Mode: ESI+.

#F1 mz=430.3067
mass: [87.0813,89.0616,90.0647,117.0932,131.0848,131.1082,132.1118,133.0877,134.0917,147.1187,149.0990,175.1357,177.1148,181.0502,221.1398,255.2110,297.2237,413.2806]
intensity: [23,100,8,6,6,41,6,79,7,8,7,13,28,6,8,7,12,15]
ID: Ion C19H44NO9+, likely [M+NH4]+ of C19H40O9; structure open. A better scan would help confirm this. (p = 0.80). RT 229 s.
Possible structures for C19H40O9 [M+NH4]+ (probability): CC(CO)OCC(C)OCC(C)OCCOCCOCCOCCOCCO (in silico) (11%); CCCOCCOCCOCCOCCOCCOCCOCCOCCO (5%); CC(C)OCCOCCOCCOCCOCCOCCOCCOCCO (3%); something else (81%)
Peaks: 87.0813 C5H11O+; 89.0616 C4H9O2+; 117.0932 C6H13O2+; 131.0848 C10H11+; 131.1082 C7H15O2+; 133.0877 C6H13O3+; 147.1187 C11H15+; 177.1148 C8H17O4+; 181.0502 C9H9O4+; 221.1398 C10H21O5+; 413.2806 C19H41O9+ (NH3 lost)

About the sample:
Species: Homo sapiens
Instrument: maXis
Preparation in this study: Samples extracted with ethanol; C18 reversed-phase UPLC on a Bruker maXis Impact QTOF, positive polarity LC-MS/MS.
Clinical group: healthy late preterm infant
Method: C18 RP-UPLC maXis Impact positive mode
Material: feces
Accession: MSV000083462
